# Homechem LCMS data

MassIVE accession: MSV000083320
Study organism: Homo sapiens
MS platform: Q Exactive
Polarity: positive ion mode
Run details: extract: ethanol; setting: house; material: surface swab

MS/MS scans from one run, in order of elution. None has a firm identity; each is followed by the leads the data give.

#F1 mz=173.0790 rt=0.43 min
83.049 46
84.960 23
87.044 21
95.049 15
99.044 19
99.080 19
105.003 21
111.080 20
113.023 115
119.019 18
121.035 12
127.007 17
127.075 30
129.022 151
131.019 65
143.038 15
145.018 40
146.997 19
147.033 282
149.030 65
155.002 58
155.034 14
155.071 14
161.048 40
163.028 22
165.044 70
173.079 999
Ion formula probably C6H14NaO4+. This ion alone may not settle the call.

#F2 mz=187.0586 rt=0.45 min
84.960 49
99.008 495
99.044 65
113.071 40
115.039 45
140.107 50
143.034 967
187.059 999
Fragments with one fitting formula: 143.034 C6H7O4+, 99.044 C5H7O2+, 99.008 C4H3O3+.

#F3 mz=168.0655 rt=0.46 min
81.045 15
96.044 15 C5H6NO+
122.060 29 C7H8NO+
124.039 369 C6H6NO2+
124.076 50 C7H10NO+
140.070 16 C7H10NO2+
150.055 39 C8H8NO2+
150.091 154
153.055 16
168.065 999 C8H10NO3+ precursor
Likely formula C8H9NO3 ([M+H]+, ion C8H10NO3+). (p = 0.71).
Candidates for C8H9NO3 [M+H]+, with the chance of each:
2-hydroxyethyl pyridine-3-carboxylate, O=C(OCCO)c1cccnc1 (9%)
3-Carboxylato-1-(2-hydroxyethyl)pyridinium, O=C([O-])c1ccc[n+](CCO)c1 (5%)
2-hydroxyethyl pyridine-4-carboxylate, O=C(OCCO)c1ccncc1 (in silico) (3%)
none of these (83%)

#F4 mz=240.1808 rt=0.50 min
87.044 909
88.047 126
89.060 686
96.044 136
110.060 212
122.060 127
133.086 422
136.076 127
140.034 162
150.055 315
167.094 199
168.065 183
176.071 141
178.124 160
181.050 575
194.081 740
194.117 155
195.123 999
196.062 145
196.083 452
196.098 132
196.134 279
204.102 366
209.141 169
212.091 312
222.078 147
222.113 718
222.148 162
The ion is C10H26NO5+. This scan alone may not settle the call.

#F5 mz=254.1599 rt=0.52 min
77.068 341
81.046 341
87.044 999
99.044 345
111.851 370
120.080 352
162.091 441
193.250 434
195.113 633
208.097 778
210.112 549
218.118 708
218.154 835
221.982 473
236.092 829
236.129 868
Ion formula probably C10H24NO6+. This ion alone may not settle the call.

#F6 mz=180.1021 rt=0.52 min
85.029 11 C4H5O2+
108.045 18 C6H6NO+
120.081 10 C8H10N+
122.060 72 C7H8NO+
123.068 9
134.096 53 C9H12N+
136.062 106
136.076 25 C8H10NO+
137.084 23 C8H11NO+•
152.071 14 C8H10NO2+
162.055 16
162.091 213 C10H12NO+
180.102 999 C10H14NO2+ precursor
Likely formula C10H13NO2 ([M+H]+, ion C10H14NO2+). (p = 0.76).
Candidates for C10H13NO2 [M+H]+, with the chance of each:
Maltoxazine, O=C1CCC2=C1N1CCCC1OC2 (6%)
CC(O)=C1CC(=O)C2=C1CCCN2 (4%)
none of these (90%)

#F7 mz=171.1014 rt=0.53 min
79.055 64 C6H7+
81.034 61 C5H5O+
81.070 66 C6H9+
83.049 123 C5H7O+
85.029 50 C4H5O2+
95.049 58 C6H7O+
97.065 64 C6H9O+
97.101 41 C7H13+
99.044 49 C5H7O2+
107.086 80 C8H11+
109.065 56 C7H9O+
111.044 600 C6H7O2+
111.081 128 C7H11O+
113.059 41 C6H9O2+
125.060 168 C7H9O2+
125.096 120
139.039 999
143.107 148 C8H15O2+
153.054 53
153.091 122 C9H13O2+
171.101 84 C9H15O3+ precursor
Likely formula C9H14O3 ([M+H]+, ion C9H15O3+). (p = 0.81)

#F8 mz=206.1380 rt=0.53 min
76.076 740 C3H10NO+
87.044 664 C4H7O2+
99.873 122
102.055 342 C4H8NO2+
120.081 168 C8H10N+
128.107 151 C7H14NO+
136.061 117 C4H10NO4+
146.097 124
160.097 345 C7H14NO3+
160.112 576
161.019 128
178.087 226
188.108 767
188.128 393 C9H18NO3+
206.139 999 C9H20NO4+ precursor
Likely formula C9H19NO4 ([M+H]+, ion C9H20NO4+). (p = 0.75).
Candidates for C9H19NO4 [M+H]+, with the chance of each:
Dexpanthenol, CC(C)(CO)C(O)C(=O)NCCCO (21%)
none of these (79%)
